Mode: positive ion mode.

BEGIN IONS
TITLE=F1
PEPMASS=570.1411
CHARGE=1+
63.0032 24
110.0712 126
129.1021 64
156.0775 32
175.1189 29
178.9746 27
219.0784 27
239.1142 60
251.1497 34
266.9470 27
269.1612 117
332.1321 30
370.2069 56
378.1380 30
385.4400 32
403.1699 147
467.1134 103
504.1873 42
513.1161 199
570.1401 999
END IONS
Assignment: Low-mass fragments fit 129.1021 C6H13N2O+, 110.0712 C5H8N3+. RT = 0.4 min

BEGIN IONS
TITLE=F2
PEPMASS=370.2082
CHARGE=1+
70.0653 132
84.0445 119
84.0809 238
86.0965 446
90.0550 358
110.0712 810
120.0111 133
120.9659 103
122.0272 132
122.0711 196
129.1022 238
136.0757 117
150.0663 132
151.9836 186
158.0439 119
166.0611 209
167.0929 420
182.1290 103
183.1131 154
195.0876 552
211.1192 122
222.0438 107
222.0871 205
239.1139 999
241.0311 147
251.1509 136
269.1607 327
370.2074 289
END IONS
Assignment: Tentative composition C16H28N5O5+. RT = 0.5 min.
Assigned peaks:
- 70.0653: C4H8N+
- 84.0445: C4H6NO+
- 84.0809: C5H10N+
- 86.0965: C5H12N+
- 90.0550: C3H8NO2+
- 110.0712: C5H8N3+
- 122.0711: C6H8N3+
- 129.1022: C6H13N2O+
- 136.0757: C8H10NO+
- 150.0663: C7H8N3O+
- 158.0439: C6H8NO4+
- 166.0611: C7H8N3O2+
- 167.0929: C7H11N4O+
- 182.1290: C9H16N3O+
- 183.1131: C9H15N2O2+
- 195.0876: C8H11N4O2+
- 211.1192: C9H15N4O2+
- 222.0871: C10H12N3O3+
- 239.1139: C10H15N4O3+
- 251.1509: C12H19N4O2+
- 269.1607: C12H21N4O3+
- 370.2074: C16H28N5O5+ precursor

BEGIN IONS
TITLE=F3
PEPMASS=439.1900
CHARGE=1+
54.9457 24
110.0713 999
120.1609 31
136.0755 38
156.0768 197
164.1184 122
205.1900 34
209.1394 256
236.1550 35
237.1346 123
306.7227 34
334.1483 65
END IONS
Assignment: Low-mass fragments fit 164.1184 C9H14N3+, 156.0768 C6H10N3O2+, 110.0713 C5H8N3+. RT = 1.0 min

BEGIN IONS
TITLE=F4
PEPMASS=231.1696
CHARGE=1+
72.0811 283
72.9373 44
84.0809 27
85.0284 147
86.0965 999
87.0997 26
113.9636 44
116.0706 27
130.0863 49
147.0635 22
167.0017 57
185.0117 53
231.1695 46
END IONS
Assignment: Tentatively ValylIsoleucine, CCC(C)C(NC(=O)C(N)C(C)C)C(=O)O or a related isomer (C11H22N2O3, [M+H]+). Class: Carboxylic acids and derivatives. RT = 0.8 min.
Assigned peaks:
- 72.0811: C4H10N+
- 85.0284: C4H5O2+
- 86.0965: C5H12N+
- 130.0863: C6H12NO2+
- 231.1695: C11H23N2O3+ precursor

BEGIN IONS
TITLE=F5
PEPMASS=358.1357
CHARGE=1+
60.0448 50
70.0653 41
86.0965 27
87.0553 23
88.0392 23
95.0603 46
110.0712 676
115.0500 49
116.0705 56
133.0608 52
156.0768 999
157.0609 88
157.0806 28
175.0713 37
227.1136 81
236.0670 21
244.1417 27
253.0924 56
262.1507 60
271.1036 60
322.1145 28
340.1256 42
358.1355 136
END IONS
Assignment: Tentatively NC(CO)C(=O)NC(CC(=O)O)C(=O)NC(Cc1cnc[nH]1)C(=O)O or a related isomer (C13H19N5O7, [M+H]+). Class: Polypeptides. RT = 0.4 min.
Assigned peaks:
- 60.0448: C2H6NO+
- 70.0653: C4H8N+
- 95.0603: C5H7N2+
- 110.0712: C5H8N3+
- 115.0500: C4H7N2O2+
- 116.0705: C5H10NO2+
- 133.0608: C4H9N2O3+
- 156.0768: C6H10N3O2+
- 157.0609: C6H9N2O3+
- 227.1136: C9H15N4O3+
- 253.0924: C10H13N4O4+
- 271.1036: C10H15N4O5+ loss of C3H5NO2
- 340.1256: C13H18N5O6+ loss of H2O
- 358.1355: C13H20N5O7+ precursor
Ranked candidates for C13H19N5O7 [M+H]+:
- NC(CO)C(=O)NC(CC(=O)O)C(=O)NC(Cc1cnc[nH]1)C(=O)O: 0.66
- none of these: 0.34

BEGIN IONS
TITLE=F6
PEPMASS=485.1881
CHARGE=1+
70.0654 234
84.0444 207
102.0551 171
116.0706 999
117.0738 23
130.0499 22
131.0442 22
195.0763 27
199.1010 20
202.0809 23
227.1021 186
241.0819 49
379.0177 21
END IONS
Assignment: Tentative composition C20H29N4O10+. RT = 0.7 min.
Assigned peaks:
- 70.0654: C4H8N+
- 84.0444: C4H6NO+
- 102.0551: C4H8NO2+
- 116.0706: C5H10NO2+
- 227.1021: C10H15N2O4+
- 241.0819: C10H13N2O5+

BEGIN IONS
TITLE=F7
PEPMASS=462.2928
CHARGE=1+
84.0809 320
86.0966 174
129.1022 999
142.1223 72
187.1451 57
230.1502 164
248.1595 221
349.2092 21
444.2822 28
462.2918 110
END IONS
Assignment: Tentative composition C20H40N5O7+. RT = 0.6 min.
Assigned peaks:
- 84.0809: C5H10N+
- 86.0966: C5H12N+
- 129.1022: C6H13N2O+
- 142.1223: C8H16NO+
- 187.1451: C9H19N2O2+
- 230.1502: C10H20N3O3+
- 248.1595: C10H22N3O4+
- 462.2918: C20H40N5O7+ precursor
Ranked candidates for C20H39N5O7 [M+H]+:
- CC(C)CC(N)C(=O)NC(C(=O)NC(CCCCN)C(=O)NC(C(=O)O)C(C)O)C(C)O (in silico): 0.04
- CCC(C)C(N)C(=O)NC(C(=O)NC(CCCCN)C(=O)NC(C(=O)O)C(C)O)C(C)O (in silico): 0.03
- CC(C)CC(NC(=O)C(NC(=O)C(NC(=O)C(N)CCCCN)C(C)O)C(C)O)C(=O)O (in silico): 0.03
- none of these: 0.90

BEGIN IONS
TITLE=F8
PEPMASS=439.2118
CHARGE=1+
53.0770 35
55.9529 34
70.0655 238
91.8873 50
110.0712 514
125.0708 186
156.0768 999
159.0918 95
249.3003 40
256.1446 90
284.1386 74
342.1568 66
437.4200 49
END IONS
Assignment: Formula candidates: C19H31N6O4S+ (score 0.14, explains 79%). Low-mass fragments fit 159.0918 C10H11N2+, 156.0768 C6H10N3O2+, 125.0708 C6H9N2O+, 110.0712 C5H8N3+, 70.0655 C4H8N+. RT = 1.2 min

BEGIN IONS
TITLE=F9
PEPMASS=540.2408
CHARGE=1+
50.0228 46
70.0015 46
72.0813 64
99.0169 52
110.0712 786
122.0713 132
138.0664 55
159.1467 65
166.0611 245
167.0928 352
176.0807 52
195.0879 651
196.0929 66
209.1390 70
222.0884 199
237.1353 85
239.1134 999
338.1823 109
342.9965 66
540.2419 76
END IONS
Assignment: C22H34N7O9+; most likely C22H33N7O9 as [M+H]+. No structure assigned. RT = 1.7 min.
Assigned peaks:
- 72.0813: C4H10N+
- 110.0712: C5H8N3+
- 122.0713: C6H8N3+
- 138.0664: C6H8N3O+
- 166.0611: C7H8N3O2+
- 167.0928: C7H11N4O+
- 195.0879: C8H11N4O2+
- 222.0884: C12H14O4+•
- 237.1353: C11H17N4O2+
- 540.2419: C22H34N7O9+ precursor

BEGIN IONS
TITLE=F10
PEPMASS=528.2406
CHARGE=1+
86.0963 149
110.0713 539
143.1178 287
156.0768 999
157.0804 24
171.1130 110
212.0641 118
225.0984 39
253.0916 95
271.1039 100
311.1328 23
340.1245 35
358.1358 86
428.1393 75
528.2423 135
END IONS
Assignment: Low-mass fragments fit 171.1130 C8H15N2O2+, 156.0768 C6H10N3O2+, 143.1178 C7H15N2O+, 110.0713 C5H8N3+, 86.0963 C5H12N+. RT = 0.4 min

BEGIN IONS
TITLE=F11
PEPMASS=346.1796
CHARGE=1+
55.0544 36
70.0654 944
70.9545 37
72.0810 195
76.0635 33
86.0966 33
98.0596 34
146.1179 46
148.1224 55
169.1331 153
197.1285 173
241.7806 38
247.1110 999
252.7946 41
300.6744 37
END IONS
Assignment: C15H28N3O4S+; most likely C15H27N3O4S as [M+H]+. No structure assigned. RT = 1.4 min.
Assigned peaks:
- 70.0654: C4H8N+
- 72.0810: C4H10N+
- 146.1179: C7H16NO2+
- 169.1331: C9H17N2O+
- 197.1285: C10H17N2O2+
- 247.1110: C10H19N2O3S+ loss of C5H9NO
Ranked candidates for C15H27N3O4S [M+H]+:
- Val-Pro-Met, CSCCC(NC(=O)C1CCCN1C(=O)C(N)C(C)C)C(=O)O: 0.22
- none of these: 0.78

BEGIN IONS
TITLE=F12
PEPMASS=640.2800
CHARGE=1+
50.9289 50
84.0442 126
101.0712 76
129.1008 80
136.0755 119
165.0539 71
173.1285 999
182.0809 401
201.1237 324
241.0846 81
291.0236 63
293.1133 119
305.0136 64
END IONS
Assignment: Tentatively CCC(C)C(NC(=O)C(N)CC(=O)O)C(=O)NC(Cc1ccc(O)cc1)C(=O)NC(CCC(=O)O)C(=O)NC(C(=O)O)C(C)O or a related isomer (C28H41N5O12, [M+H]+). RT = 1.7 min.
Assigned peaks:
- 84.0442: C4H6NO+
- 101.0712: C4H9N2O+
- 136.0755: C8H10NO+
- 165.0539: C9H9O3+
- 173.1285: C8H17N2O2+
- 182.0809: C9H12NO3+
- 201.1237: C9H17N2O3+
- 293.1133: C14H17N2O5+
- 305.0136: C10H9O11+

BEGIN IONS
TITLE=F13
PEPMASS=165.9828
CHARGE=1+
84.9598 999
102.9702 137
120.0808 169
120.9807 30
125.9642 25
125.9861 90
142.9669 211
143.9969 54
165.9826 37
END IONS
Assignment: Reads as inorganic or metal-containing ion. RT = 1.4 min

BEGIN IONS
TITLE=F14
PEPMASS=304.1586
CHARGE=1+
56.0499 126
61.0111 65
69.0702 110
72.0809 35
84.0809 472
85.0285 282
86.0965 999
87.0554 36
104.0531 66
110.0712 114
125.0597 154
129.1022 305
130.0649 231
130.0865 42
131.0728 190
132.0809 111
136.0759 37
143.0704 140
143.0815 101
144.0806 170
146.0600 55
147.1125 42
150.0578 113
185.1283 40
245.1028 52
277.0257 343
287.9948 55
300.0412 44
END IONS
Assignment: Low-mass fragments fit 144.0806 C10H10N+, 143.0704 C7H11O3+, 132.0809 C9H10N+, 130.0649 C9H8N+, 125.0597 C7H9O2+, 110.0712 C5H8N3+, 86.0965 C5H12N+, 85.0285 C4H5O2+, 84.0809 C5H10N+, 69.0702 C5H9+, 56.0499 C3H6N+. RT = 0.9 min

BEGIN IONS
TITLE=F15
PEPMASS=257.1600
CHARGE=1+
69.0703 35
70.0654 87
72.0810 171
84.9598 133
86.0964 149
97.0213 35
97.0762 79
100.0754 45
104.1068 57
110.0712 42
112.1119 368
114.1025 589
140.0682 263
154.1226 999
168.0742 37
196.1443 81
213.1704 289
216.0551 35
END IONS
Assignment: C11H21N4O3+; most likely C11H20N4O3 as [M+H]+. No structure assigned. RT = 1.0 min.
Assigned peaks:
- 70.0654: C4H8N+
- 72.0810: C4H10N+
- 86.0964: C5H12N+
- 97.0762: C5H9N2+
- 100.0754: C5H10NO+
- 104.1068: C5H14NO+
- 110.0712: C5H8N3+
- 112.1119: C7H14N+
- 114.1025: C5H12N3+
- 154.1226: C9H16NO+
- 196.1443: C10H18N3O+ loss of CH3NO2
- 213.1704: C10H21N4O+ loss of CO2

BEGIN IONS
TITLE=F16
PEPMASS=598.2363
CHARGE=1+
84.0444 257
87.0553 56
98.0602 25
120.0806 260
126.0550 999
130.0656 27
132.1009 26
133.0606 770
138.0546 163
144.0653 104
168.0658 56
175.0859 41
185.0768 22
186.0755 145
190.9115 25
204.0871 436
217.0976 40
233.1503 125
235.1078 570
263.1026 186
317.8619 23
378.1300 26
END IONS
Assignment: Low-mass fragments fit 168.0658 C8H10NO3+, 144.0653 C6H10NO3+, 126.0550 C6H8NO2+, 120.0806 C8H10N+, 87.0553 C3H7N2O+, 84.0444 C4H6NO+. RT = 0.5 min

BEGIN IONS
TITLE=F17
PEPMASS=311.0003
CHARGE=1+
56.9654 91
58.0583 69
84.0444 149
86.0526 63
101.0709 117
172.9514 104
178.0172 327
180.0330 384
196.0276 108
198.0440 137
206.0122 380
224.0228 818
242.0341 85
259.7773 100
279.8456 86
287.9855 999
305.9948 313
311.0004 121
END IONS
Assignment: Low-mass fragments fit 101.0709 C4H9N2O+, 84.0444 C4H6NO+. RT = 1.3 min

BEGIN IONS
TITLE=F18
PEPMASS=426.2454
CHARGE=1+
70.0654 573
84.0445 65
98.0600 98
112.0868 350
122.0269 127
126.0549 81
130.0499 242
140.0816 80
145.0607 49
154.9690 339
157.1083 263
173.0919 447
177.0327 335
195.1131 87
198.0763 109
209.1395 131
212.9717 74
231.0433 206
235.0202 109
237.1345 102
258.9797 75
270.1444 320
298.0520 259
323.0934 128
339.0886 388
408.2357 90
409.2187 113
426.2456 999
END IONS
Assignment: Tentative composition C18H32N7O5+. RT = 0.3 min.
Assigned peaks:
- 70.0654: C4H8N+
- 84.0445: C4H6NO+
- 98.0600: C5H8NO+
- 112.0868: C5H10N3+
- 126.0549: C6H8NO2+
- 130.0499: C5H8NO3+
- 140.0816: C6H10N3O+
- 145.0607: C5H9N2O3+
- 157.1083: C6H13N4O+
- 173.0919: C7H13N2O3+
- 195.1131: C10H15N2O2+
- 198.0763: C9H12NO4+
- 209.1395: C10H17N4O+
- 237.1345: C11H17N4O2+
- 270.1444: C12H20N3O4+
- 408.2357: C18H30N7O4+ loss of H2O
- 409.2187: C18H29N6O5+ loss of NH3
- 426.2456: C18H32N7O5+ precursor
Ranked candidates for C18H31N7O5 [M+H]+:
- NC(N)=NCCCC(N)C(=O)N1CCCC1C(=O)N1CCCC1C(=O)NCC(=O)O: 0.32
- NC(N)=NCCCC(N)C(=O)N1CCCC1C(=O)NCC(=O)N1CCCC1C(=O)O: 0.15
- N=C(N)NCCCC(NC(=O)C1CCCN1)C(=O)N1CCCC1C(=O)NCC(=O)O (in silico): 0.03
- none of these: 0.50

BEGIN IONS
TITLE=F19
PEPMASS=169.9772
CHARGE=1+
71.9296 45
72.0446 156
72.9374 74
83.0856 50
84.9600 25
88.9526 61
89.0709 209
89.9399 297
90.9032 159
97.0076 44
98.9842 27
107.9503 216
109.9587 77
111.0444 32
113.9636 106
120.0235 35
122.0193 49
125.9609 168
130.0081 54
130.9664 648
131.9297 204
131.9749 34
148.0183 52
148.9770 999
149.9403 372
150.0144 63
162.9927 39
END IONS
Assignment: Reads as inorganic or metal-containing ion. RT = 1.1 min

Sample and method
Organism: Mus musculus
Acquired on: Q Exactive
Preparation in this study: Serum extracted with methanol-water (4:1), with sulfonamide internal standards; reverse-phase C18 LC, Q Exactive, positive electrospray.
Run details: treatment: control (no sleep deprivation); method: C18 reverse phase, positive mode, Q Exactive; strain: C57BL/6N; extract: methanol-water (4:1); health: healthy; material: serum
Project: ONR Primary - plasma
